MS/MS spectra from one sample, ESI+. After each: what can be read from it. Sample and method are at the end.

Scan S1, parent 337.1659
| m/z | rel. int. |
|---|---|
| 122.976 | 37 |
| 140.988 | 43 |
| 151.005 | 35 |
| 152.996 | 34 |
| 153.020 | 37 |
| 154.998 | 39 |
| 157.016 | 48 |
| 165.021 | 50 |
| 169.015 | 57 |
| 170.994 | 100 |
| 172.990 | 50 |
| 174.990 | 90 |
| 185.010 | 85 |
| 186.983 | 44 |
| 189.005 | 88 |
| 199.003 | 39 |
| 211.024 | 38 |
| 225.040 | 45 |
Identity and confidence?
Likely metal adduct ion. This scan alone may not settle the call. (p = 0.66). Elutes at 8.6 min.

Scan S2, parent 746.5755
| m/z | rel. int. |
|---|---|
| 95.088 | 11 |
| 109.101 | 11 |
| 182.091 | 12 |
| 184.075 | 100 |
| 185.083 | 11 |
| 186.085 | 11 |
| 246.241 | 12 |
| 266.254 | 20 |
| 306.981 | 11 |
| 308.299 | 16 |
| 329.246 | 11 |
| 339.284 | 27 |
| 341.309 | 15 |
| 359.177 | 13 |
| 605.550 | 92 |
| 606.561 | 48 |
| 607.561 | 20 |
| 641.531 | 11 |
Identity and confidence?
No formula scored well. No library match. Elutes at 10.3 min.

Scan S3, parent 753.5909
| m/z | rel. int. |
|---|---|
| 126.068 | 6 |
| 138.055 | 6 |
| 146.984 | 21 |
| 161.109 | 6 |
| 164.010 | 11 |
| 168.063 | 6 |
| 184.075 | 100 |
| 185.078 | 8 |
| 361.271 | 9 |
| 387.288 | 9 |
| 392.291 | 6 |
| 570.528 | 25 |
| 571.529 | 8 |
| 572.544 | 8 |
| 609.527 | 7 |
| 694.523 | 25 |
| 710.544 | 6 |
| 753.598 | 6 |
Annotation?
Precursor loses C3H9N to 694.523. Peaks explained: 694.523 C40H73NO6P+, 572.544 C38H70NO2+, 570.528 C38H68NO2+, 392.291 C20H43NO4P+, 146.984 C4H4O4P+, 138.055 C7H8NO2+. Ion C43H82N2O6P+, likely [M+H-H2O]+ of C43H83N2O7P; structure open. (p = 0.76). Elutes at 11.9 min.

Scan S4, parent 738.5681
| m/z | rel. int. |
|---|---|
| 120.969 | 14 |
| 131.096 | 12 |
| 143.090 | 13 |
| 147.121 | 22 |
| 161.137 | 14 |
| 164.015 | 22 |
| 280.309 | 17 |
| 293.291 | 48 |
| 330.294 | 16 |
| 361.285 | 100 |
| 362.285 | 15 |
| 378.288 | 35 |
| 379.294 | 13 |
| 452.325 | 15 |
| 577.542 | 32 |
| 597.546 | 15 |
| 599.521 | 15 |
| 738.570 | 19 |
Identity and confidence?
Fragment formulas: 599.521 C40H71OS+, 577.542 C38H73OS+, 161.137 C9H21S+, 147.121 C8H19S+. Tentative composition C43H80NO6S+. (p = 0.52). Elutes at 12.6 min.

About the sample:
Organism or sample type: Homo sapiens
Instrument: maXis
Method: organic extract, maXis
Material: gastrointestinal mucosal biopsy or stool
Study: Human dataset
